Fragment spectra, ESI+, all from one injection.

{"SpectrumId": "S1", "PrecursorMz": 560.4048, "moz": [501.331, 502.341, 104.114, 184.071, 146.977, 335.173, 503.335, 560.400, 144.996, 449.024, 525.317, 365.117, 86.098, 400.191], "relInt": [999, 290, 194, 128, 110, 105, 98, 95, 86, 85, 84, 71, 66, 62], "label": ["C25H51NaO6P+ (C3H9N lost)", "", "", "", "", "", "", "precursor", "", "", "", "", "", ""]}
Result: Likely the lipid LPC O-20:0 (C28H60NO6P, [M+Na]+). This scan alone may not settle the call. Estimated probability 0.73. tR 503 s.

{"SpectrumId": "S2", "PrecursorMz": 487.2959, "moz": [375.170, 319.112, 263.047, 376.177, 431.240, 320.113, 442.233, 239.122, 357.151, 485.366, 337.162, 185.077, 304.077, 147.123], "relInt": [999, 467, 362, 212, 96, 88, 48, 48, 45, 45, 43, 42, 37, 36], "label": ["C21H28O4P+", "", "", "C21H29O4P+•", "", "", "", "", "", "", "", "", "", ""]}
Result: Tentatively CC(C)(C)c1cc2c(c(C(C)(C)C)c1)OP(=O)(O)Oc1c(cc(C(C)(C)C)cc1C(C)(C)C)C2 (C29H43O4P, [M+H]+). This scan alone may not settle the call. Estimated probability 0.53. tR 504 s.
Possible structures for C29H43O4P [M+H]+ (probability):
  CC(C)(C)c1cc2c(c(C(C)(C)C)c1)OP(=O)(O)Oc1c(cc(C(C)(C)C)cc1C(C)(C)C)C2 53%
  other 47%

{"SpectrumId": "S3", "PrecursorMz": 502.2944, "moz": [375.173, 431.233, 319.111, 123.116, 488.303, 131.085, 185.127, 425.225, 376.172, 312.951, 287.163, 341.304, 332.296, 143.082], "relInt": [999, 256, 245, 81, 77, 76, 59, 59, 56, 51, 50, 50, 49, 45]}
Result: Fragments with one fitting formula: 131.085 C10H11+, 123.116 C9H15+. No confident formula. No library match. tR 504 s.

{"SpectrumId": "S4", "PrecursorMz": 520.3756, "moz": [348.361, 349.366, 366.374, 520.375, 155.009, 446.337, 367.377, 502.367, 98.985, 350.371, 184.073, 109.100, 447.341, 198.050], "relInt": [999, 275, 262, 94, 70, 67, 58, 44, 43, 24, 21, 21, 20, 19], "label": ["C24H46N+", "", "", "precursor", "C3H8O5P+", "C24H49NO4P+ (C3H6O2 lost)", "", "", "", "", "", "", "", ""]}
Result: Likely the lipid LPE O-22:2 (C27H54NO6P, [M+H]+). Estimated probability 0.89. tR 505 s.

{"SpectrumId": "S5", "PrecursorMz": 560.4036, "moz": [501.327, 104.105, 502.334, 560.406, 118.083, 124.995, 169.082, 499.318, 412.210, 247.131, 503.362, 217.078, 149.097, 157.061], "relInt": [999, 249, 159, 134, 88, 86, 84, 78, 73, 71, 71, 70, 68, 68], "label": ["C25H51NaO6P+ (C3H9N lost)", "", "", "precursor", "", "", "C7H14NaO3+", "", "", "", "", "", "", ""]}
Result: Likely the lipid LPC O-20:0 (C28H60NO6P, [M+Na]+). Estimated probability 0.72. tR 505 s.

{"SpectrumId": "S6", "PrecursorMz": 560.4036, "moz": [184.071, 104.106, 501.333, 124.999, 86.094, 240.101, 502.332, 181.026, 560.404, 499.330, 331.233, 369.281, 254.148, 521.328], "relInt": [999, 947, 704, 243, 203, 155, 150, 139, 107, 69, 58, 58, 56, 51], "label": ["C5H15NO4P+", "C5H14NO+", "C27H50O6P+ (C3H9N lost)", "C2H6O4P+", "", "", "", "", "precursor", "", "", "", "", ""]}
Result: A weak lead: LPC O-22:3, C30H58NO6P, [M+H]+. Estimated probability 0.52. tR 509 s.

{"SpectrumId": "S7", "PrecursorMz": 794.6013, "moz": [606.555, 605.545, 184.073, 607.556, 735.522, 195.003, 339.288, 794.596, 603.541, 604.541, 655.564, 185.075, 155.015, 736.524], "relInt": [999, 931, 886, 422, 228, 182, 148, 129, 116, 110, 94, 90, 78, 73], "label": ["", "C39H73O4+", "C5H15NO4P+", "", "", "C5H8O6P+", "C21H39O3+", "precursor", "C36H76O4P+", "C35H75NO4P+", "C43H75O4+", "", "", ""]}
Result: A weak lead: PC O-38:5, C46H84NO7P, [M+H]+. This scan alone may not settle the call. Estimated probability 0.64. tR 510 s.

{"SpectrumId": "S8", "PrecursorMz": 564.4378, "moz": [104.106, 184.072, 564.436, 124.999, 185.078, 240.099, 105.109, 86.096, 181.027, 562.418, 98.983, 546.450, 502.341, 491.408], "relInt": [999, 918, 579, 213, 84, 65, 63, 44, 36, 30, 19, 18, 15, 12], "label": ["C5H14NO+", "C5H15NO4P+", "precursor", "C2H6O4P+", "", "C8H19NO5P+", "", "C5H12N+", "", "", "", "", "", ""]}
Result: A weak lead: LPC O-22:1, C30H62NO6P, [M+H]+. Estimated probability 0.94. tR 510 s.

{"SpectrumId": "S9", "PrecursorMz": 586.4187, "moz": [527.345, 528.348, 586.413, 104.107, 525.327, 105.110, 269.159, 584.431, 86.095, 118.087, 340.105, 146.981, 507.381, 529.348], "relInt": [999, 394, 189, 72, 59, 40, 35, 35, 35, 31, 29, 26, 26, 25], "label": ["C27H53NaO6P+ (C3H9N lost)", "", "precursor", "C5H14NO+", "", "", "", "", "", "", "", "", "", ""]}
Result: Likely the lipid LPC O-22:1 (C30H62NO6P, [M+Na]+). Estimated probability 0.77. tR 510 s.

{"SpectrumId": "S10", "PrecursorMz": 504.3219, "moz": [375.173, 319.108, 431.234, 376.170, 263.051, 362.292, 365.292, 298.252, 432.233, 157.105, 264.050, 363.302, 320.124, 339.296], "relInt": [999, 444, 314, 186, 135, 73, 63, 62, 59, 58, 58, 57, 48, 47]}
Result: Tentative composition C29H47NO4P+. This scan alone may not settle the call. tR 510 s.

{"SpectrumId": "S11", "PrecursorMz": 909.5430, "moz": [283.020, 909.551, 628.543, 184.070, 630.554, 629.548, 649.506, 586.423, 811.616, 305.980, 363.283, 350.231, 415.247, 730.375], "relInt": [999, 417, 283, 248, 239, 152, 130, 123, 117, 98, 85, 83, 81, 79], "label": ["", "precursor", "C41H72O4+•", "", "", "", "", "C36H58O6+•", "", "", "C21H40NaO3+", "", "C25H35O5+", ""]}
Result: Likely the lipid PI 38:4 (C47H83O13P, [M+Na]+). Estimated probability 0.75. tR 511 s.

{"SpectrumId": "S12", "PrecursorMz": 702.5440, "moz": [184.073, 339.290, 641.377, 517.384, 563.537, 700.442, 642.384, 340.290, 564.537, 279.263, 518.392, 146.981, 561.516, 123.114], "relInt": [999, 675, 403, 376, 371, 180, 177, 170, 157, 136, 130, 95, 94, 78], "label": ["", "C24H37N+•", "", "", "C37H71O3+", "", "", "", "", "", "C28H57NO5P+", "", "", ""]}
Result: Tentative composition C39H77NO7P+. Estimated probability 0.68. tR 512 s.

{"SpectrumId": "S13", "PrecursorMz": 794.6029, "moz": [184.073, 735.529, 605.549, 794.603, 606.553, 736.528, 607.556, 589.550, 195.003, 146.982, 603.538, 185.078, 339.291, 590.553], "relInt": [999, 693, 639, 559, 556, 322, 281, 227, 208, 185, 153, 116, 104, 95], "label": ["", "C41H77NaO7P+ (C3H9N lost)", "C39H73O4+", "precursor", "", "", "", "", "", "C2H5NaO4P+", "", "", "C24H37N+•", ""]}
Result: Tentative composition C44H86NNaO7P+. Estimated probability 0.51. tR 512 s.

{"SpectrumId": "S14", "PrecursorMz": 742.5703, "moz": [184.073, 605.548, 683.497, 742.569, 537.523, 603.533, 146.981, 684.503, 551.499, 538.529, 559.502, 606.555, 308.291, 740.553], "relInt": [999, 428, 350, 156, 105, 85, 82, 62, 48, 44, 39, 35, 33, 28], "label": ["C5H15NO4P+", "C39H73O4+", "C39H72O7P+ (C3H9N lost)", "precursor", "C35H69O3+", "C39H71O4+", "", "", "C35H67O4+", "", "", "", "", ""]}
Result: Likely the lipid PC O-34:3 (C42H80NO7P, [M+H]+). Estimated probability 0.74. tR 512 s.

{"SpectrumId": "S15", "PrecursorMz": 768.5857, "moz": [184.072, 768.584, 709.512, 710.514, 563.541, 195.003, 577.522, 146.983, 564.538, 239.236, 585.526, 711.506, 627.538, 587.497], "relInt": [999, 530, 497, 223, 153, 132, 118, 111, 63, 55, 44, 43, 35, 31], "label": ["C5H15NO4P+", "precursor", "C41H74O7P+ (C3H9N lost)", "", "C40H69N+•", "C5H8O6P+", "", "C4H4O4P+", "", "C16H31O+", "", "", "", ""]}
Result: Tentative composition C44H83NO7P+. This scan alone may not settle the call. Estimated probability 0.77. tR 513 s.

{"SpectrumId": "S16", "PrecursorMz": 794.6018, "moz": [184.073, 606.552, 794.599, 735.531, 605.548, 736.537, 146.980, 607.564, 195.001, 603.536, 737.543, 611.529, 352.281, 589.555], "relInt": [999, 823, 821, 759, 573, 393, 334, 241, 198, 172, 161, 124, 109, 106], "label": ["", "", "precursor", "", "", "", "C2H5NaO4P+", "", "C3H9NaO6P+", "", "", "", "", ""]}
Result: Tentative composition C44H86NNaO7P+. Likely class: Glycerophospholipids. Estimated probability 0.51. tR 513 s.

{"SpectrumId": "S17", "PrecursorMz": 742.5697, "moz": [184.073, 605.548, 603.531, 742.572, 683.502, 684.512, 265.257, 137.129, 538.537, 308.291, 109.107, 111.116, 604.533, 647.464], "relInt": [999, 429, 166, 64, 61, 48, 39, 31, 30, 30, 27, 26, 26, 24], "label": ["C5H15NO4P+", "C39H73O4+", "C39H71O4+", "precursor", "", "", "", "", "", "", "", "", "", ""]}
Result: Likely the lipid PC O-34:3 (C42H80NO7P, [M+H]+). This scan alone may not settle the call. Estimated probability 0.71. tR 515 s.

{"SpectrumId": "S18", "PrecursorMz": 887.5674, "moz": [627.535, 628.538, 283.019, 341.303, 629.544, 885.549, 887.554, 342.305, 605.561, 93.071, 884.487, 630.558, 133.099, 184.073], "relInt": [999, 439, 359, 290, 190, 183, 74, 71, 65, 62, 60, 57, 55, 55], "label": ["C41H71O4+", "", "C8H12O9P+", "C21H41O3+", "C41H73O4+", "", "", "", "", "", "", "", "C10H13+", ""]}
Result: C47H84O13P+; most likely C47H83O13P as [M+H]+. No structure assigned. Likely class: Glycerophospholipids. This scan alone may not settle the call. Estimated probability 0.77. tR 520 s.

{"SpectrumId": "S19", "PrecursorMz": 612.4357, "moz": [553.361, 554.365, 104.106, 295.148, 551.455, 542.341, 554.177, 105.107, 196.065, 431.288, 399.372, 95.082, 264.156, 551.336], "relInt": [999, 424, 158, 98, 84, 80, 80, 75, 75, 75, 74, 73, 73, 70], "label": ["C29H55NaO6P+ (C3H9N lost)", "", "C5H14NO+", "", "", "", "", "", "", "", "", "", "C13H23NNaO3+", ""]}
Result: A weak lead: LPC O-24:2, C32H64NO6P, [M+Na]+. This ion alone may not settle the call. Estimated probability 0.87. tR 521 s.

{"SpectrumId": "S20", "PrecursorMz": 878.6997, "moz": [184.073, 603.529, 146.978, 876.681, 605.541, 262.255, 263.236, 689.651, 844.552, 604.555, 352.140, 417.265, 535.491, 694.624], "relInt": [999, 279, 146, 89, 84, 75, 67, 67, 57, 56, 53, 48, 44, 43], "label": ["C5H15NO4P+", "C39H71O4+", "", "", "", "", "C18H31O+", "", "", "", "", "", "", ""]}
Result: C52H97NO7P+; most likely C52H96NO7P as [M+H]+. No structure assigned. Likely class: Glycerophospholipids. Estimated probability 0.75. tR 522 s.

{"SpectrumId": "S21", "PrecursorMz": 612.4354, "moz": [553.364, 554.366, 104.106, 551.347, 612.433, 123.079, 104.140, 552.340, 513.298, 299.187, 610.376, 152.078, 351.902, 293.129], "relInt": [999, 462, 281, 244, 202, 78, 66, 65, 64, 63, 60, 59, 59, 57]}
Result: The ion is C32H64NNaO6P+. This ion alone may not settle the call. tR 522 s.

{"SpectrumId": "S22", "PrecursorMz": 742.5737, "moz": [184.073, 605.551, 603.538, 683.502, 185.074, 265.250, 604.543, 124.998, 537.515, 606.555, 146.981, 86.099, 98.981, 605.635], "relInt": [999, 525, 112, 106, 55, 50, 46, 43, 34, 34, 32, 28, 28, 24], "label": ["C5H15NO4P+", "", "", "", "", "C18H33O+", "", "", "", "", "", "", "", ""]}
Result: C42H81NO7P+; most likely C42H80NO7P as [M+H]+. No structure assigned. This scan alone may not settle the call. Estimated probability 0.75. tR 524 s.

{"SpectrumId": "S23", "PrecursorMz": 742.5716, "moz": [184.072, 605.547, 683.498, 603.530, 606.559, 265.248, 742.570, 339.288, 195.003, 684.500, 185.078, 605.624, 146.980, 551.503], "relInt": [999, 360, 111, 96, 76, 39, 36, 35, 33, 29, 29, 28, 26, 26], "label": ["C5H15NO4P+", "C39H73O4+", "C39H72O7P+ (C3H9N lost)", "C39H71O4+", "C35H77NO4P+", "", "precursor", "", "", "", "", "", "", ""]}
Result: Tentative composition C42H81NO7P+. This scan alone may not settle the call. Estimated probability 0.72. tR 528 s.

{"SpectrumId": "S24", "PrecursorMz": 846.6334, "moz": [184.072, 846.636, 787.561, 146.984, 791.592, 788.580, 786.541, 844.635, 641.600, 185.078, 789.561, 791.643, 785.553, 642.601], "relInt": [999, 751, 679, 279, 176, 164, 137, 130, 115, 109, 109, 108, 94, 72], "label": ["C5H15NO4P+", "precursor", "C47H80O7P+ (C3H9N lost)", "C4H4O4P+", "C47H84O7P+ (C3H5N lost)", "", "", "", "", "", "C46H80NO7P+•", "", "", ""]}
Result: A weak lead: PC O-42:7, C50H88NO7P, [M+H]+. This scan alone may not settle the call. Estimated probability 0.69. tR 534 s.

{"SpectrumId": "S25", "PrecursorMz": 768.5859, "moz": [184.073, 709.512, 768.585, 710.516, 563.537, 146.981, 577.517, 585.520, 564.542, 711.518, 195.001, 586.523, 578.517, 565.540], "relInt": [999, 864, 787, 365, 277, 247, 101, 96, 92, 87, 82, 66, 44, 43], "label": ["C5H15NO4P+", "C41H74O7P+ (C3H9N lost)", "precursor", "", "C37H71O3+", "", "C37H69O4+", "C39H69O3+", "", "", "", "", "", ""]}
Result: Tentative composition C44H83NO7P+. This scan alone may not settle the call. Estimated probability 0.68. tR 536 s.

{"SpectrumId": "S26", "PrecursorMz": 742.5713, "moz": [184.072, 683.494, 742.568, 605.550, 537.522, 684.501, 146.980, 603.537, 560.507, 538.527, 125.001, 559.513, 685.498, 681.473], "relInt": [999, 290, 232, 231, 123, 115, 76, 73, 32, 29, 26, 25, 21, 18], "label": ["C5H15NO4P+", "C39H72O7P+ (C3H9N lost)", "precursor", "C39H73O4+", "C35H69O3+", "", "", "", "", "", "", "", "", ""]}
Result: Likely the lipid PC O-34:3 (C42H80NO7P, [M+H]+). Estimated probability 0.77. tR 536 s.

{"SpectrumId": "S27", "PrecursorMz": 756.5512, "moz": [184.072, 363.286, 756.546, 697.472, 573.480, 146.981, 698.476, 613.558, 339.291, 337.269, 615.572, 364.290, 614.552, 361.273], "relInt": [999, 345, 225, 143, 129, 126, 99, 79, 76, 68, 60, 57, 41, 40], "label": ["C5H15NO4P+", "C23H39O3+", "precursor", "C39H70O8P+ (C3H9N lost)", "", "", "", "", "", "", "", "", "", ""]}
Result: C42H79NO8P+; most likely C42H78NO8P as [M+H]+. No structure assigned. Estimated probability 0.93. tR 537 s.

{"SpectrumId": "S28", "PrecursorMz": 742.5707, "moz": [184.073, 605.549, 683.493, 742.566, 603.531, 146.984, 684.497, 537.515, 606.555, 86.096, 604.542, 337.271, 685.502, 265.254], "relInt": [999, 157, 129, 96, 66, 48, 41, 36, 28, 25, 24, 23, 22, 21], "label": ["C5H15NO4P+", "C39H73O4+", "C39H72O7P+ (C3H9N lost)", "precursor", "C39H71O4+", "C4H4O4P+", "", "", "", "", "", "", "", ""]}
Result: Likely the lipid PC O-34:3 (C42H80NO7P, [M+H]+). Estimated probability 0.76. tR 537 s.

{"SpectrumId": "S29", "PrecursorMz": 820.6161, "moz": [184.073, 761.550, 820.624, 633.561, 185.074, 762.558, 146.980, 617.577, 637.560, 149.094, 818.607, 111.085, 372.262, 581.383], "relInt": [999, 287, 192, 55, 52, 49, 40, 35, 32, 29, 28, 28, 27, 27], "label": ["C5H15NO4P+", "", "precursor", "", "", "", "", "", "", "", "", "", "", ""]}
Result: C48H87NO7P+; most likely C48H86NO7P as [M+H]+. No structure assigned. This scan alone may not settle the call. Estimated probability 0.91. tR 538 s.

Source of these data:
Species: Homo sapiens
Acquired on: maXis
Study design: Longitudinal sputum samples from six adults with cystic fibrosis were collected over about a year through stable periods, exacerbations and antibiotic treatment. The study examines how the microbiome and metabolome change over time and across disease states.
Sample metadata: material: sputum; method: Bruker maXis Impact II, C18 reversed-phase LC-MS/MS; clinical group: cystic fibrosis; extract: ethyl acetate and methanol
Data set: Longitudinal CF Sputum Samples
Tags: Cystic Fibrosis
Repository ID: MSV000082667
